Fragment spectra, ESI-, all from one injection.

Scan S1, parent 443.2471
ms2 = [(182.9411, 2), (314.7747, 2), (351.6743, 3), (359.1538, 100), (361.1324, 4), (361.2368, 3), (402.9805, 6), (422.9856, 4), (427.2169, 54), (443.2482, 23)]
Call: Tentative formulas, best first: C23H39O6S-, score 0.19.

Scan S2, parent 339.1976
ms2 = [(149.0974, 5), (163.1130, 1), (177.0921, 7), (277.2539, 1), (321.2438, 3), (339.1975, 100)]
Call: Not annotated.

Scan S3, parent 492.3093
ms2 = [(224.0695, 10, "C7H15NO5P-"), (267.2331, 100, "C17H31O2-"), (492.3097, 38, "precursor")]
Call: Likely formula C24H48NO7P ([M-H]-, ion C24H47NO7P-). (p = 0.73).
Chance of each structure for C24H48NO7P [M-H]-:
CCCCCCCC=CCCCCCCCC(=O)OCC(O)COP(=O)(O)OCCN(C)C (in silico) (10%)
CCCCCCC1CC1CCCCCCCC(=O)OCC(O)COP(=O)(O)OCCN(C)C (in silico) (5%)
something else (85%)

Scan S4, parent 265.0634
ms2 = [(74.0247, 2), (78.9591, 3), (96.9602, 6), (224.0620, 100, "C12H13ClO2-•"), (265.0629, 2, "precursor")]
Call: Best ion formula, uncertain: C14H14ClO3-. (p = 0.60).

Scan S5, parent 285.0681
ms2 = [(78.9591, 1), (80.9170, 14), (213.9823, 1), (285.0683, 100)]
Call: Best ion formula, uncertain: C14H20BrO-. The selected precursor is its M+2 isotope peak.

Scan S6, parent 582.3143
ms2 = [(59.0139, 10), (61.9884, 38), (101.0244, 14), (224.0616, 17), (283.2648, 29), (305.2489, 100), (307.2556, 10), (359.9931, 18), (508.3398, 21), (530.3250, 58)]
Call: No annotation.

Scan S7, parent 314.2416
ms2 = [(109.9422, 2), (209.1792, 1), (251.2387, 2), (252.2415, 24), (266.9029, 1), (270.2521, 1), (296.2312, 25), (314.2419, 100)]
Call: The ion is C18H33O4-. The selected precursor is its M+1 isotope peak.

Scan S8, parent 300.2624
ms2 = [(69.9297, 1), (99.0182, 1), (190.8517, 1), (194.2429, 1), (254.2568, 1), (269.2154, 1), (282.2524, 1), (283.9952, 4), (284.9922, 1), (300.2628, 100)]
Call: Precursor loses H2O to 282.2524, CH2O2 to 254.2568.

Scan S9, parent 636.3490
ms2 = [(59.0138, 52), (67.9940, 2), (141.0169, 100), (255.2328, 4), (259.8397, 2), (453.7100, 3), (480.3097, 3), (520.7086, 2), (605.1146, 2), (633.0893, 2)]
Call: Best ion formula, uncertain: C30H55NO11P-. Another ion of the same compound would help confirm this. Much of the strong signal is not assigned to this ion.

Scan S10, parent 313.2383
ms2 = [(59.0139, 1), (91.0222, 3), (149.0978, 1), (251.2382, 23, "C17H31O- (CH2O3 lost)"), (269.2484, 1), (292.9838, 1), (295.2279, 26, "C18H31O3- (H2O lost)"), (313.2386, 100, "precursor")]
Call: Tentatively the lipid FA 18:1;O2 (C18H34O4, [M-H]-). (p = 0.51).

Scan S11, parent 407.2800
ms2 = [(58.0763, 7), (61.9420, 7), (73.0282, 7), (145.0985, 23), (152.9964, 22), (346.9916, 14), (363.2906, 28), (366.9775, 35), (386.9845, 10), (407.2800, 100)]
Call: Likely formula C24H40O5 ([M-H]-, ion C24H39O5-).

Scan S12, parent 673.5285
ms2 = [(78.9590, 24, "O3P-"), (168.0430, 50, "C4H11NO4P-"), (673.5277, 100, "precursor")]
Call: Likely formula C37H75N2O6P ([M-H]-, ion C37H74N2O6P-). (p = 0.90).

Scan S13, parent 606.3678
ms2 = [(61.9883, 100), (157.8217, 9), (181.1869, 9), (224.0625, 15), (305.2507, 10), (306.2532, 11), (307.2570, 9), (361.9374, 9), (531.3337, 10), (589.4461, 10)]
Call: Best ion formula, uncertain: C30H55NO9P-. The selected precursor is its M+2 isotope peak. (p = 0.77).

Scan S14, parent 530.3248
ms2 = [(78.9591, 2), (168.0432, 2), (224.0695, 11, "C7H15NO5P-"), (242.0800, 3), (255.2331, 13, "C16H31O2-"), (305.2487, 100, "C20H33O2-"), (480.3098, 5, "C23H47NO7P- (C4H2 lost)"), (530.3254, 29, "precursor")]
Call: Likely formula C27H50NO7P ([M-H]-, ion C27H49NO7P-). (p = 0.96).
Chance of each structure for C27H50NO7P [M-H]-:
CCCCCCCCC=CCC=CCC=CCCCC(=O)OCC(O)COP(=O)(O)OCCN(C)C (in silico) (12%)
something else (88%)

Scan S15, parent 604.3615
ms2 = [(58.9257, 3), (59.0139, 10, "C2H3O2-"), (78.9591, 2), (224.0697, 11, "C7H15NO5P-"), (242.0797, 3), (305.2486, 100, "C20H33O2-"), (530.3251, 68, "C27H49NO7P- (C3H6O2 lost)")]
Call: Likely formula C28H52NO7P ([M+CH3COO]-, ion C30H55NO9P-). (p = 0.86).
